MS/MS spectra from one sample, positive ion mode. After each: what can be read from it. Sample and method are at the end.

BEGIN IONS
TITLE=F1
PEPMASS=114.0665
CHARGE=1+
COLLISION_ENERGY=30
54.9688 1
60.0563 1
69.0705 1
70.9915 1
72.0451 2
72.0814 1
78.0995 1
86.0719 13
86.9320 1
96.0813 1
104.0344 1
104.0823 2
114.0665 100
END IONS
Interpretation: Mass differences fit CO to 86.0719. [M+H]+ of C4H7N3O; a weak lead is Creatinine, CN1CC(=O)NC1=N or something close to it. Likely class: Carboxylic acids and derivatives. Observed at 1308 s.
Chance of each structure: Creatinine, CN1CC(=O)NC1=N as [M+H]+ 0.37; Creatine, CN(CC(=O)O)C(=N)N as [M+H-H2O]+ 0.07; something else 0.56

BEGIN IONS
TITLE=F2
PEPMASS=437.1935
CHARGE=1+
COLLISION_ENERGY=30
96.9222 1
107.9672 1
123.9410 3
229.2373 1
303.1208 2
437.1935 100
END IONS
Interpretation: Ion formula probably C24H30NaO6+. A better scan would help confirm this. Observed at 1302 s.

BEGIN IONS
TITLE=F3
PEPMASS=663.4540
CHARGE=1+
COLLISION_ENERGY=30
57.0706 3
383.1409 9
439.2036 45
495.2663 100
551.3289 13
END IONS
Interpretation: [M+H]+ of C42H63O4P; probably Tris(2,4-di-tert-butylphenyl)phosphate, CC(C)(C)c1ccc(OP(=O)(Oc2ccc(C(C)(C)C)cc2C(C)(C)C)Oc2ccc(C(C)(C)C)cc2C(C)(C)C)c(C(C)(C)C)c1 or a near isomer. Likely class: Organic phosphoric acids and derivatives. Observed at 1306 s.
Chance of each structure for C42H63O4P [M+H]+: Tris(2,4-di-tert-butylphenyl)phosphate, CC(C)(C)c1ccc(OP(=O)(Oc2ccc(C(C)(C)C)cc2C(C)(C)C)Oc2ccc(C(C)(C)C)cc2C(C)(C)C)c(C(C)(C)C)c1 0.43; tris(3,5-ditert-butylphenyl) phosphate, CC(C)(C)c1cc(OP(=O)(Oc2cc(C(C)(C)C)cc(C(C)(C)C)c2)Oc2cc(C(C)(C)C)cc(C(C)(C)C)c2)cc(C(C)(C)C)c1 0.03; something else 0.54

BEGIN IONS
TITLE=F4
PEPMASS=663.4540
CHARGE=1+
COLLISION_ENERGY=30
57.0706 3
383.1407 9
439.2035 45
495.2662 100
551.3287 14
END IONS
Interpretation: [M+H]+ of C42H63O4P; probably Tris(2,4-di-tert-butylphenyl)phosphate, CC(C)(C)c1ccc(OP(=O)(Oc2ccc(C(C)(C)C)cc2C(C)(C)C)Oc2ccc(C(C)(C)C)cc2C(C)(C)C)c(C(C)(C)C)c1 or a near isomer. Likely class: Organic phosphoric acids and derivatives. Observed at 1303 s.
Chance of each structure for C42H63O4P [M+H]+: Tris(2,4-di-tert-butylphenyl)phosphate, CC(C)(C)c1ccc(OP(=O)(Oc2ccc(C(C)(C)C)cc2C(C)(C)C)Oc2ccc(C(C)(C)C)cc2C(C)(C)C)c(C(C)(C)C)c1 0.43; tris(3,5-ditert-butylphenyl) phosphate, CC(C)(C)c1cc(OP(=O)(Oc2cc(C(C)(C)C)cc(C(C)(C)C)c2)Oc2cc(C(C)(C)C)cc(C(C)(C)C)c2)cc(C(C)(C)C)c1 0.03; something else 0.54

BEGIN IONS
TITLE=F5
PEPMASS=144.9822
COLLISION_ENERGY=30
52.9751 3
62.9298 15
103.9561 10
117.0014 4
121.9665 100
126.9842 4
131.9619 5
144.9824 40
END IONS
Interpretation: Reads as inorganic or metal-containing ion. Observed at 1302 s.

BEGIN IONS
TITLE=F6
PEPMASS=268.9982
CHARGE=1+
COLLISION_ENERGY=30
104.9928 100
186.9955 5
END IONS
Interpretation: Probably not a sample metabolite as such: salt cluster ion, C6H9O6Na4+. A better scan would help confirm this. Observed at 1309 s.

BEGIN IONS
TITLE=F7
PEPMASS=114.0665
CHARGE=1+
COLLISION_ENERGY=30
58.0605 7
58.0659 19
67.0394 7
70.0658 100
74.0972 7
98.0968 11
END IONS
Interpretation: Likely formula C4H7N3O ([M+H]+, ion C4H8N3O+). Observed at 1305 s.

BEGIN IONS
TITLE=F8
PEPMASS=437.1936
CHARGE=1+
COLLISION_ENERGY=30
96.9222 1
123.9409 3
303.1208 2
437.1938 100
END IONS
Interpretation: Ion formula probably C24H30NaO6+. A better scan would help confirm this. Observed at 1307 s.

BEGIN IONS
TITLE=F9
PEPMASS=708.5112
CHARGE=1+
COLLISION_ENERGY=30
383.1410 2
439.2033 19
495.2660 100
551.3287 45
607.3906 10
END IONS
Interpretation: Tentative formulas, best first: C46H66N3O3+ 0.09. Observed at 1311 s.

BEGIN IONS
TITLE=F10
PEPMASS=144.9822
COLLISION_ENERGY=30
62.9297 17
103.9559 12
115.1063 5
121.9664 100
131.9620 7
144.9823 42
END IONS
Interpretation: Reads as inorganic or metal-containing ion. Observed at 1306 s.

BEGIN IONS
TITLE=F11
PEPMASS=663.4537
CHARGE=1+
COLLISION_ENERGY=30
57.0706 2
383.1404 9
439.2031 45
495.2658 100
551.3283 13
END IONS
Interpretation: [M+H]+ of C42H63O4P; probably Tris(2,4-di-tert-butylphenyl)phosphate, CC(C)(C)c1ccc(OP(=O)(Oc2ccc(C(C)(C)C)cc2C(C)(C)C)Oc2ccc(C(C)(C)C)cc2C(C)(C)C)c(C(C)(C)C)c1 or a near isomer. Likely class: Organic phosphoric acids and derivatives. Observed at 1310 s.
Chance of each structure for C42H63O4P [M+H]+: Tris(2,4-di-tert-butylphenyl)phosphate, CC(C)(C)c1ccc(OP(=O)(Oc2ccc(C(C)(C)C)cc2C(C)(C)C)Oc2ccc(C(C)(C)C)cc2C(C)(C)C)c(C(C)(C)C)c1 0.43; tris(3,5-ditert-butylphenyl) phosphate, CC(C)(C)c1cc(OP(=O)(Oc2cc(C(C)(C)C)cc(C(C)(C)C)c2)Oc2cc(C(C)(C)C)cc(C(C)(C)C)c2)cc(C(C)(C)C)c1 0.03; something else 0.54

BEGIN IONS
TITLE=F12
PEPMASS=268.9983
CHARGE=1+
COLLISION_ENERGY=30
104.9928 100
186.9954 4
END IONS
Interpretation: Probably not a sample metabolite as such: salt cluster ion, C6H9O6Na4+. Observed at 1306 s.

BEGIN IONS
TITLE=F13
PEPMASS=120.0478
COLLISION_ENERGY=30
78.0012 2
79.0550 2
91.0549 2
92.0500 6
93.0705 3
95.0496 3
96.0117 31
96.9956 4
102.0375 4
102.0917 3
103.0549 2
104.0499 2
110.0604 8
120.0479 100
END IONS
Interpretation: Not annotated. The spectrum may be mixed. Observed at 1303 s.

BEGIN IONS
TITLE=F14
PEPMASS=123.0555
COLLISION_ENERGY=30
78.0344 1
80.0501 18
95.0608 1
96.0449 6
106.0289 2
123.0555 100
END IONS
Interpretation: Mass differences fit HCN to 96.0449, HNCO to 80.0501. [M+H]+ of C6H6N2O; best candidate, uncertain: Nicotinamide, NC(=O)c1cccnc1. Likely class: Pyridines and derivatives. Observed at 1312 s.
Chance of each structure for C6H6N2O [M+H]+: Nicotinamide, NC(=O)c1cccnc1 0.64; something else 0.36

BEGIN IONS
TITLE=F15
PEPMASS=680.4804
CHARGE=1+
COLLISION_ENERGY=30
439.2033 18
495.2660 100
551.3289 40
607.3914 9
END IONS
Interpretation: [M+NH4]+ of C42H63O4P; a weak lead is Tris(2,4-di-tert-butylphenyl)phosphate, CC(C)(C)c1ccc(OP(=O)(Oc2ccc(C(C)(C)C)cc2C(C)(C)C)Oc2ccc(C(C)(C)C)cc2C(C)(C)C)c(C(C)(C)C)c1 or something close to it. Likely class: Organic phosphoric acids and derivatives. Observed at 1306 s.
Chance of each structure for C42H63O4P [M+NH4]+: Tris(2,4-di-tert-butylphenyl)phosphate, CC(C)(C)c1ccc(OP(=O)(Oc2ccc(C(C)(C)C)cc2C(C)(C)C)Oc2ccc(C(C)(C)C)cc2C(C)(C)C)c(C(C)(C)C)c1 0.31; something else 0.69

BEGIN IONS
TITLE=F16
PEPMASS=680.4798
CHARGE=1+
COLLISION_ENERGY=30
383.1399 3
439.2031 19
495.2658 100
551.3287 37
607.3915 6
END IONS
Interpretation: [M+NH4]+ of C42H63O4P; a weak lead is Tris(2,4-di-tert-butylphenyl)phosphate, CC(C)(C)c1ccc(OP(=O)(Oc2ccc(C(C)(C)C)cc2C(C)(C)C)Oc2ccc(C(C)(C)C)cc2C(C)(C)C)c(C(C)(C)C)c1 or something close to it. Observed at 1310 s.
Chance of each structure for C42H63O4P [M+NH4]+: Tris(2,4-di-tert-butylphenyl)phosphate, CC(C)(C)c1ccc(OP(=O)(Oc2ccc(C(C)(C)C)cc2C(C)(C)C)Oc2ccc(C(C)(C)C)cc2C(C)(C)C)c(C(C)(C)C)c1 0.31; tris(3,5-ditert-butylphenyl) phosphate, CC(C)(C)c1cc(OP(=O)(Oc2cc(C(C)(C)C)cc(C(C)(C)C)c2)Oc2cc(C(C)(C)C)cc(C(C)(C)C)c2)cc(C(C)(C)C)c1 0.03; something else 0.66

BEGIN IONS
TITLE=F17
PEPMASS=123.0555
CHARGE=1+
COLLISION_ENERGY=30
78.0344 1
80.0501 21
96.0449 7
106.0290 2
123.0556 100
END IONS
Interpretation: Mass differences fit HCN to 96.0449, HNCO to 80.0501. [M+H]+ of C6H6N2O; best candidate, uncertain: Nicotinamide, NC(=O)c1cccnc1. Likely class: Pyridines and derivatives. Observed at 1309 s.
Chance of each structure for C6H6N2O [M+H]+: Nicotinamide, NC(=O)c1cccnc1 0.65; something else 0.35

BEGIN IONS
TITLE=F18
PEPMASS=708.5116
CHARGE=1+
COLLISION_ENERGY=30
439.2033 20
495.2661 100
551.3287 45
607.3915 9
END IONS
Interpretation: Tentative formulas, best first: C44H71NO4P+ 0.34. Observed at 1302 s.

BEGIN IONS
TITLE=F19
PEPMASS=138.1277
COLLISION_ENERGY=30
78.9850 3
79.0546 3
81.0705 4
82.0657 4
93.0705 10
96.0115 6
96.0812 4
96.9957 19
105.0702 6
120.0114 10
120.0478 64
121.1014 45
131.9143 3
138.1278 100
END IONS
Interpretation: Mass differences fit NH3 to 121.1014. Composition C9H16N+; not identified further. The spectrum may be mixed. Observed at 1304 s.

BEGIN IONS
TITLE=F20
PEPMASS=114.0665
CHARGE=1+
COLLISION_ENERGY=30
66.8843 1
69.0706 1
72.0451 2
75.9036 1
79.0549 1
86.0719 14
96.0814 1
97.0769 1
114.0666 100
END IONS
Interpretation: Mass differences fit CO to 86.0719. [M+H]+ of C4H7N3O; a weak lead is Creatinine, CN1CC(=O)NC1=N or something close to it. Likely class: Carboxylic acids and derivatives. Observed at 1303 s.
Chance of each structure: Creatinine, CN1CC(=O)NC1=N as [M+H]+ 0.38; Creatine, CN(CC(=O)O)C(=N)N as [M+H-H2O]+ 0.07; something else 0.55

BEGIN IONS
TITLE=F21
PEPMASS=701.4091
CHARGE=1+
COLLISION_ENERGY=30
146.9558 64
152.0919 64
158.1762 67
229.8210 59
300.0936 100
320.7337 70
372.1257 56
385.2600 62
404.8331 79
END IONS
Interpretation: Composition C42H63KO4P+; not identified further. This ion alone may not settle the call. Some main peaks are unassigned, so the spectrum may be mixed. Observed at 1310 s.

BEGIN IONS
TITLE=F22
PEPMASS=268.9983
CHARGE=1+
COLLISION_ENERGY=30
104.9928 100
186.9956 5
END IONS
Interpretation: Probably not a sample metabolite as such: salt cluster ion, C6H9O6Na4+. A better scan would help confirm this. Observed at 1302 s.

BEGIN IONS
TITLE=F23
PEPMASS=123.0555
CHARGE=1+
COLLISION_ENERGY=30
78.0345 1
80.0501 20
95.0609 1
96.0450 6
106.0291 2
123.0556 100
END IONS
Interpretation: Mass differences fit HCN to 96.0450, HNCO to 80.0501. [M+H]+ of C6H6N2O; best candidate, uncertain: Nicotinamide, NC(=O)c1cccnc1. Likely class: Pyridines and derivatives. Observed at 1305 s.
Chance of each structure for C6H6N2O [M+H]+: Nicotinamide, NC(=O)c1cccnc1 0.64; something else 0.36

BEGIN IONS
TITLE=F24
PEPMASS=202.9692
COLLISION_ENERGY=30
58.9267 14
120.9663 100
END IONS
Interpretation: Probably not a sample metabolite as such: salt cluster ion, C2H6O6PNa2+. A better scan would help confirm this. Observed at 1308 s.

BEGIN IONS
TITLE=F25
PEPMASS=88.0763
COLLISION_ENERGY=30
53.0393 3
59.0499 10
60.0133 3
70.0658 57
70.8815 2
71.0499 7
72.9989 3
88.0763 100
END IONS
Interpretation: Mass differences fit NH3 to 71.0499, H2O to 70.0658. Likely formula C4H9NO ([M+H]+, ion C4H10NO+). Observed at 1305 s.
Chance of each structure for C4H9NO [M+H]+: 3-aminobut-3-en-2-ol, C=C(N)C(C)O 0.12; 1-aminobut-3-en-1-ol, C=CCC(N)O 0.04; 2-methylazetidin-2-ol, CC1(O)CCN1 0.04; something else 0.80

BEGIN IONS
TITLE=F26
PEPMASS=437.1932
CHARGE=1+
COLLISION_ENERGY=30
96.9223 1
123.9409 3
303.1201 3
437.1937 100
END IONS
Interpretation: Ion formula probably C24H30NaO6+. A better scan would help confirm this. Observed at 1311 s.

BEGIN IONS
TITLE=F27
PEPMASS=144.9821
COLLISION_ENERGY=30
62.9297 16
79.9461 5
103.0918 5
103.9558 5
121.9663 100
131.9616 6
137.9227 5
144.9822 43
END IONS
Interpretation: Reads as inorganic or metal-containing ion. Observed at 1310 s.

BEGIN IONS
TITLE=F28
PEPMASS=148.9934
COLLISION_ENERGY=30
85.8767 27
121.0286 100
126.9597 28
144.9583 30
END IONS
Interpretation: Reads as inorganic or metal-containing ion. Observed at 1302 s.

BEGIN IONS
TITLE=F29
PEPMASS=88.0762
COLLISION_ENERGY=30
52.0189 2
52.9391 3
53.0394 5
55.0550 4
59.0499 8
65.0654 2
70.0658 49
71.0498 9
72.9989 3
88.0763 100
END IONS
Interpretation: Mass differences fit NH3 to 71.0498, H2O to 70.0658, H2O + NH3 to 53.0394. By mass alone: 71.0498 C4H7O+, 70.0658 C4H8N+. Observed at 1309 s.

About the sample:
Organism: Mus musculus
Acquired on: Thermo Q Exactive HF-X Orbitrap
Method: HILIC positive mode
Treatment: fed (control)
Material: Liver
Extract: acetonitrile/methanol/water 4/4/2
Genotype: wild type
Sample: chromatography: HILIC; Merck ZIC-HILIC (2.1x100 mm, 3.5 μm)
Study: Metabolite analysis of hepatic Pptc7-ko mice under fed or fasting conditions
